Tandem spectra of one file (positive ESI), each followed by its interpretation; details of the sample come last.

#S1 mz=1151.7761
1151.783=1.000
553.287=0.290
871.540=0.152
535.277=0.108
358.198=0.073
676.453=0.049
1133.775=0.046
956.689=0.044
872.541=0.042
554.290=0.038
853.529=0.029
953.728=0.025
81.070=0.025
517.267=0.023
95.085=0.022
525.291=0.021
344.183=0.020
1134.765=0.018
By mass alone: 95.085 C7H11+, 81.070 C6H9+. Retention 721 s.

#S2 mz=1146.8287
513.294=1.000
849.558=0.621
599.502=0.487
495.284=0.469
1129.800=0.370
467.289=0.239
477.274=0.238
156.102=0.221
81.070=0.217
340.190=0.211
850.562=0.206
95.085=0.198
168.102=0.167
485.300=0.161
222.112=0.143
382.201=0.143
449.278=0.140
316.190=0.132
Precursor loses NH3 to 1129.800. By mass alone: 168.102 C9H14NO2+, 156.102 C8H14NO2+, 95.085 C7H11+, 81.070 C6H9+. Retention 715 s.

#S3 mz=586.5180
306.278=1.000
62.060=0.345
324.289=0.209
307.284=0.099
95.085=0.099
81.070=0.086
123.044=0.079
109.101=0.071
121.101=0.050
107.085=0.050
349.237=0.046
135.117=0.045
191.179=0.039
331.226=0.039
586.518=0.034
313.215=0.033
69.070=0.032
C38H68NO3+; most likely C38H67NO3 as [M+H]+. No structure assigned. Confidence 0.89. Retention 651 s.
Structure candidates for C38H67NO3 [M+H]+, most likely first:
- CCCCCC=CCC=CCCCCCCCC(=O)NCCOC(=O)CCCCCCCC=CCC=CCCCCC (in silico): 0.17
- CCCCCC=CCC=CCCCCCCCC(=O)N(CCO)C(=O)CCCCCCCC=CCC=CCCCCC: 0.14
- none of these: 0.69
Assigned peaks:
- 62.060 = C2H8NO+
- 81.070 = C6H9+
- 95.085 = C7H11+
- 107.085 = C8H11+
- 109.101 = C8H13+
- 123.044 = C7H7O2+
- 135.117 = C10H15+
- 306.278 = C20H36NO+
- 324.289 = C20H38NO2+
- 586.518 = precursor

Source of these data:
Species: Alternaria
MS platform: Q Exactive
Study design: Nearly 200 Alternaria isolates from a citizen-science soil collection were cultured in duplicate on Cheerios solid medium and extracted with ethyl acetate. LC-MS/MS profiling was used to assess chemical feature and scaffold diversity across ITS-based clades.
Time: 3 weeks
Extract: ethyl acetate
Method: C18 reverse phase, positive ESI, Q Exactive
Material: fungal culture extract
Project: Chemical and Genetic Fungal Diversity
Repository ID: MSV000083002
